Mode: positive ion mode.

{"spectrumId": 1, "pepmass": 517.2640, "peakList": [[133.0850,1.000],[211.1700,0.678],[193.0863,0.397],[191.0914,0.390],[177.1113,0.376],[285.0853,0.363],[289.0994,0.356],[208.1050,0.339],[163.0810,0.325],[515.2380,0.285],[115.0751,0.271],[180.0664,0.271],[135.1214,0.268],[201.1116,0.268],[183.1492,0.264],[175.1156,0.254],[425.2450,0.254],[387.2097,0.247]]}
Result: Ion formula probably C25H41O11+. A better scan would help confirm this. Some main peaks are unassigned, so the spectrum may be mixed. Retention 208 s.

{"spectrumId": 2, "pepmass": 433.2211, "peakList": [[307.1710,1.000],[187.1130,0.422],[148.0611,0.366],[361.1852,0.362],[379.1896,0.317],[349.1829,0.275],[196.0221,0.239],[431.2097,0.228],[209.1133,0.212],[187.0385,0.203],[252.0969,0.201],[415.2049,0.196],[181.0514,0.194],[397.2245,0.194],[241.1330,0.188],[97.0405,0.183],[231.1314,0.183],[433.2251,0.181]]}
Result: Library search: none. No confident formula. Precursor loses 3 H2O to 379.1896. Fragments with one fitting formula: 97.0405 C4H5N2O+. Retention 216 s.

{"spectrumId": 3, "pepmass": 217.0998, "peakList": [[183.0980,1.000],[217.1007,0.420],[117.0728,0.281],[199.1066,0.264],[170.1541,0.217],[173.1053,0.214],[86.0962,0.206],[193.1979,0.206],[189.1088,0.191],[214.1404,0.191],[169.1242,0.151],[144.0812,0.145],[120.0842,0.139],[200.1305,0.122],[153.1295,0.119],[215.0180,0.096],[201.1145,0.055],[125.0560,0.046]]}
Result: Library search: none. No confident formula. Fragments with one fitting formula: 86.0962 C5H12N+. Commonly read as 86.0962 (leucine or isoleucine immonium), though other structures fit. Retention 119 s.

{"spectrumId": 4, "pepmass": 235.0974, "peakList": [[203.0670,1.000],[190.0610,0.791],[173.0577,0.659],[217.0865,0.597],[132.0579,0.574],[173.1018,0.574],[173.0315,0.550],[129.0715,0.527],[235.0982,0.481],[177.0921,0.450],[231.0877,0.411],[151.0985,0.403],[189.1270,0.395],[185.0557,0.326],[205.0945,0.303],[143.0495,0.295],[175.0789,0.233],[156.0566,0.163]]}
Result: Ion formula C13H15O4+; adduct and structure open. A better scan would help confirm this. Retention 185 s.

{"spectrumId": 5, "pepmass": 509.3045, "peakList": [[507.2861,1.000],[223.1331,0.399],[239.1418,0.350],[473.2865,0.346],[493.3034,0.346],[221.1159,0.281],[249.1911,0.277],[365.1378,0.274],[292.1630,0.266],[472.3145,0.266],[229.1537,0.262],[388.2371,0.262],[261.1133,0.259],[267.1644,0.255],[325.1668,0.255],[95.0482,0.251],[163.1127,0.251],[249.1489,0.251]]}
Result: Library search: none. No confident formula. Precursor loses 2 H2O to 473.2865. Fragments with one fitting formula: 163.1127 C11H15O+. Retention 271 s.

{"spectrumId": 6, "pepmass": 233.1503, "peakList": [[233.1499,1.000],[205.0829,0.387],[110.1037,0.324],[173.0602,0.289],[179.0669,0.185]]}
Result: Ion formula probably C13H22NaO2+. Another ion of the same compound would help confirm this. Retention 217 s.

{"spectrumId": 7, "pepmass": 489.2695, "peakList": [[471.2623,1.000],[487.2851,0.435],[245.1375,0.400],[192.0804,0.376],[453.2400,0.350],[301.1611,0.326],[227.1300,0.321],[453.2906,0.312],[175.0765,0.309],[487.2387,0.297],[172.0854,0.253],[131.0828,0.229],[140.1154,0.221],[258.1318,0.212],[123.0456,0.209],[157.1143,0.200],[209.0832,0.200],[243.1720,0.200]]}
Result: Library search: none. No confident formula. Precursor loses H2O to 471.2623. Retention 253 s.

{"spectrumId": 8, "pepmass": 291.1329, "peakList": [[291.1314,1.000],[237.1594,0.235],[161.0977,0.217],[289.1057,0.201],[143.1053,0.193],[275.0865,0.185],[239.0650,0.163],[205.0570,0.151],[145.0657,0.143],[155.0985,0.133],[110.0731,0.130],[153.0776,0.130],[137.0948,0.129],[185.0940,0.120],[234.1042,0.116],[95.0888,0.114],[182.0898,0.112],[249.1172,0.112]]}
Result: Ion formula probably C15H19N2O4+. Another ion of the same compound would help confirm this. Retention 193 s.

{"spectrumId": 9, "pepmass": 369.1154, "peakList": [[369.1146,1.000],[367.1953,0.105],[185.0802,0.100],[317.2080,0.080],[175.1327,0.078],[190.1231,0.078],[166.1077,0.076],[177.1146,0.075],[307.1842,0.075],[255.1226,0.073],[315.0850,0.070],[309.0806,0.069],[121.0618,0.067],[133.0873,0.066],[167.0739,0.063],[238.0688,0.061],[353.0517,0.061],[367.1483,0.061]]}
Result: Ion formula C15H22NaO9+; adduct and structure open. Another ion of the same compound would help confirm this. Retention 132 s.

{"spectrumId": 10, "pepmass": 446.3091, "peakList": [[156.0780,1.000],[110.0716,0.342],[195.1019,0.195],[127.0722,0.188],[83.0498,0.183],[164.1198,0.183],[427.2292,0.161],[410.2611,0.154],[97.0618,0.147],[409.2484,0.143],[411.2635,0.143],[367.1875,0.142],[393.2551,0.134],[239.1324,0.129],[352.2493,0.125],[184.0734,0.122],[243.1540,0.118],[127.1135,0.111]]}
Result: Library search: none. No confident formula. Fragments with one fitting formula: 83.0498 C5H7O+. Retention 266 s.

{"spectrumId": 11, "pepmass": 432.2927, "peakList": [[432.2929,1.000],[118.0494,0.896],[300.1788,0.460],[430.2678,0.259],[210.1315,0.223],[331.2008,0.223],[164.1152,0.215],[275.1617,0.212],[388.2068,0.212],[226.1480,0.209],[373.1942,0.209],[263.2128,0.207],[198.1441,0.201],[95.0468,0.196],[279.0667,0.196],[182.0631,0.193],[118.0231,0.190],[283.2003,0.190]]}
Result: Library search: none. No confident formula. Fragments with one fitting formula: 118.0494 C4H8NO3+. Retention 264 s.

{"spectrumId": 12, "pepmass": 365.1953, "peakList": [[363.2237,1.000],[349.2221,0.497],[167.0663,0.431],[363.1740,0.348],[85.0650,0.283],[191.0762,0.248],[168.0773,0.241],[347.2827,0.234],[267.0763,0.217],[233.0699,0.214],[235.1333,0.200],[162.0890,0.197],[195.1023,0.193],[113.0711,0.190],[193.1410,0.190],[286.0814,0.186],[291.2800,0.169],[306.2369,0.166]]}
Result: Fragment formulas: 235.1333 C14H19O3+, 195.1023 C11H15O3+, 85.0650 C5H9O+. Ion formula probably C20H29O6+. Some main peaks are unassigned, so the spectrum may be mixed. Retention 281 s.

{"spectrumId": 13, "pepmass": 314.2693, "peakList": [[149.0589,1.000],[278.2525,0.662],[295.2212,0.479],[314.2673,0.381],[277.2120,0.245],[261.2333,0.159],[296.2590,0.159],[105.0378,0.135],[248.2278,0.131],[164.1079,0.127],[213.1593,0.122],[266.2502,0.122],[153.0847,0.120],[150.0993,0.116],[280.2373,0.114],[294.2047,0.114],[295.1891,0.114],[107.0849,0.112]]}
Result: Fragment formulas: 296.2590 C18H34NO2+, 164.1079 C10H14NO+. Ion formula probably C18H36NO3+. Retention 272 s.

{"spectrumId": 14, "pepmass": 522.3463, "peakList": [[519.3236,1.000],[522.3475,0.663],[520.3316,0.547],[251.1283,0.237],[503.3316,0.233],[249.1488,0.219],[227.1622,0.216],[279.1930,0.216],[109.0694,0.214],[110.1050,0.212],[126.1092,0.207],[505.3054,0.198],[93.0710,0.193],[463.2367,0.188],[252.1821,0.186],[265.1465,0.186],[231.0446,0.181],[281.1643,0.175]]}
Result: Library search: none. No confident formula. Fragments with one fitting formula: 93.0710 C7H9+. Retention 274 s.

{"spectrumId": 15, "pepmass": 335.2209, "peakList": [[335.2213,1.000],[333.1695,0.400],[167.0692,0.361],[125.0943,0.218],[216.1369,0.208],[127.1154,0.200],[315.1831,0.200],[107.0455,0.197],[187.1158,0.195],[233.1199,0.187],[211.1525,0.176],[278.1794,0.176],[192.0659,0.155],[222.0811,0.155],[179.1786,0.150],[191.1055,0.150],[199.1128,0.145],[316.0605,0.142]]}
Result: Ion formula probably C18H32NaO4+. Another ion of the same compound would help confirm this. Retention 254 s.

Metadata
Source: Homo sapiens
Mass spectrometer: maXis
Preparation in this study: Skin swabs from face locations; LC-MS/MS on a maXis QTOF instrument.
Run details: material: facial skin swab; treatment: Colgate facial cleanser; time: day 1, 8 hours after first use
Data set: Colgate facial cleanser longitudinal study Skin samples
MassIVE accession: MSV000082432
